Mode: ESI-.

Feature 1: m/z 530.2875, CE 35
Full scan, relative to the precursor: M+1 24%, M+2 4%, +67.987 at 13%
78.9585 (19, O3P-), 140.0110 (15), 196.0371 (24), 265.2527 (11, C18H33O-), 333.2786 (15, C22H37O2-), 401.2445 (4), 462.2972 (100, C23H45NO6P- loss of CHNaO2)
Probably LPE O-18:2, C23H46NO6P, as [M-H+HCOONa]-. This ion alone may not settle the call. RT 11.6 min.

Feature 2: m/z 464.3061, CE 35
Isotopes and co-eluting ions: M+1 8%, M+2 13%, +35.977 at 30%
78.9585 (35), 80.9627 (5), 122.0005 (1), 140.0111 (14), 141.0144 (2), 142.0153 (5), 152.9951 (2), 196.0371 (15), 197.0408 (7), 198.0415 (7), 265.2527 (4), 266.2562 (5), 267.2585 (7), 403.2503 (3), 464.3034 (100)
A weak lead: LPE O-18:2, C23H46NO6P, [M-H]-. What was isolated is the M+2 isotope of that ion. RT 11.6 min.

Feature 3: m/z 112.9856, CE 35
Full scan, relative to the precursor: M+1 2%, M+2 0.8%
61.2810 (5), 68.9952 (100, CF3- loss of CO2), 84.9900 (15, CF3O- loss of CO), 88.3461 (6), 99.7299 (6), 112.9848 (13, precursor)
[M-H]- of C2HF3O2, probably Trifluoroacetic acid, O=C(O)C(F)(F)F. RT 11.7 min.
Chance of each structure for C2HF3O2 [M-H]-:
- Trifluoroacetic acid, O=C(O)C(F)(F)F 0.81
- not listed 0.19

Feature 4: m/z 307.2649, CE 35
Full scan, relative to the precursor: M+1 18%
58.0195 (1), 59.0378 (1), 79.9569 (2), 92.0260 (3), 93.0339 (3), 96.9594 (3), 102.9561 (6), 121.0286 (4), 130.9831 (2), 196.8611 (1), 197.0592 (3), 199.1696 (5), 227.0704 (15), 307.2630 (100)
Tentative composition C20H35O2-. RT 11.7 min.

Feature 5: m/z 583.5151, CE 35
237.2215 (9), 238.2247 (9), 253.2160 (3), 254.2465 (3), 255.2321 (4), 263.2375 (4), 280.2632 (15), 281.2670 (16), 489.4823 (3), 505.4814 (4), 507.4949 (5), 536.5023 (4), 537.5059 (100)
Composition C35H68NO5-; not identified further. What was isolated is the M+1 isotope of that ion. RT 11.7 min.

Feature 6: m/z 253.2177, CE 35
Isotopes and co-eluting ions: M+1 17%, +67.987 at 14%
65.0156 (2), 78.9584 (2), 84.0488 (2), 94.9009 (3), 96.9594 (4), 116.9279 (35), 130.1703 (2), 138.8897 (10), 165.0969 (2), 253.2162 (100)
Tentative composition C16H29O2-. May be an in-source fragment. RT 11.7 min.

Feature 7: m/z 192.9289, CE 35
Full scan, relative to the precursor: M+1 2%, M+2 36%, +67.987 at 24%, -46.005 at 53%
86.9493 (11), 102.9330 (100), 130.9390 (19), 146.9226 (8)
Reads as inorganic or metal-containing ion. RT 11.7 min.

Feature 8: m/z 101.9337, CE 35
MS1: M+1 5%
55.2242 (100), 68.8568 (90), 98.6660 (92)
Reads as inorganic or metal-containing ion. This scan alone may not settle the call. RT 11.8 min.

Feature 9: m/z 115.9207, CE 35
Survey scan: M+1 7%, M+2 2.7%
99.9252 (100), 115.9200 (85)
Reads as inorganic or metal-containing ion. This scan alone may not settle the call. RT 11.8 min.

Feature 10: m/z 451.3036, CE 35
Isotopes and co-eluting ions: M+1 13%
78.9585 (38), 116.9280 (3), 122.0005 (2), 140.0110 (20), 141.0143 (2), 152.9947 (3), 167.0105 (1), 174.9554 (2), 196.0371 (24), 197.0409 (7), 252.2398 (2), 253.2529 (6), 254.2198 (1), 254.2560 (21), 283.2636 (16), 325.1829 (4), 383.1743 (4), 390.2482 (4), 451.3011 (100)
Composition C22H45NO6P-; not identified further. What was isolated is the M+1 isotope of that ion. RT 11.8 min.

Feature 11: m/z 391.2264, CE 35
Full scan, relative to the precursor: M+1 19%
152.9950 (14, C3H6O5P-), 174.9552 (4), 255.2319 (100, C16H31O2-), 391.2242 (10, precursor)
[M-H]- of C19H37O6P; a weak lead is CPA(16:0/0:0), CCCCCCCCCCCCCCCC(=O)OCC1COP(=O)(O)O1 or something close to it. Likely class: Glycerophospholipids. RT 11.8 min.
Chance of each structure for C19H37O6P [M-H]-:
- CPA(16:0/0:0), CCCCCCCCCCCCCCCC(=O)OCC1COP(=O)(O)O1 0.63
- not listed 0.37

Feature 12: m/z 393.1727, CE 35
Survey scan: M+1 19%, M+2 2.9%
183.0112 (10, C8H7O3S-), 325.1830 (100, C18H29O3S- loss of CHNaO2)
Likely formula C18H30O3S ([M-H+HCOONa]-, ion C19H30NaO5S-). This ion alone may not settle the call. RT 11.8 min.

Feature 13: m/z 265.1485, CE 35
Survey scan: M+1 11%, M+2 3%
78.9585 (18), 96.9595 (100, HO4S-), 112.9848 (4), 265.1466 (89, precursor)
[M-H]- of C12H26O4S; probably Dodecyl sulfate, CCCCCCCCCCCCOS(=O)(=O)O or a near isomer. RT 11.8 min.
Chance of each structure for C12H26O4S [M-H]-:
- Dodecyl sulfate, CCCCCCCCCCCCOS(=O)(=O)O 0.90
- not listed 0.10

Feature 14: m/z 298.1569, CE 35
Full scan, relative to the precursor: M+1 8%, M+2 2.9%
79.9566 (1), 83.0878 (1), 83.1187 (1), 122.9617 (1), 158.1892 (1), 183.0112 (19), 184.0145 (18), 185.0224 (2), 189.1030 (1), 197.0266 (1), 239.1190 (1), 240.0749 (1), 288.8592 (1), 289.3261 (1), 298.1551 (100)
Composition C16H25O3S-; not identified further. What was isolated is the M+1 isotope of that ion. RT 11.8 min.

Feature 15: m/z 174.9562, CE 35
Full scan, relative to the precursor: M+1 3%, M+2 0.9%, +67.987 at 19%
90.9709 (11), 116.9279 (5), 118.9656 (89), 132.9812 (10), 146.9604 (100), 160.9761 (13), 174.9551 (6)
Likely calcium adduct ion: CaC3H3O6-. RT 11.8 min.

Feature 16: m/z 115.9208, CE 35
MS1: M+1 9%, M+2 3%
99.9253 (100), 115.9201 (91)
Reads as inorganic or metal-containing ion. This scan alone may not settle the call. RT 11.8 min.

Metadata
Species: Homo sapiens
Acquired on: Thermo Fusion Tribrid Orbitrap
Preparation in this study: Biopsies (~5 mg) homogenised in 80% methanol, centrifuged, dried, reconstituted in 15% acetonitrile; reversed-phase UPLC CSH C18 on Orbitrap Fusion Tribrid, untargeted LC-MS.
Treatment: after FMT-AID
Clinical group: ulcerative colitis
Material: colon biopsy
This injection: chromatography: Reversed phase; ACQUITY UPLC CSH C18 (100 x 1 mm, 1.7 um); factor: Post-FMT
Title: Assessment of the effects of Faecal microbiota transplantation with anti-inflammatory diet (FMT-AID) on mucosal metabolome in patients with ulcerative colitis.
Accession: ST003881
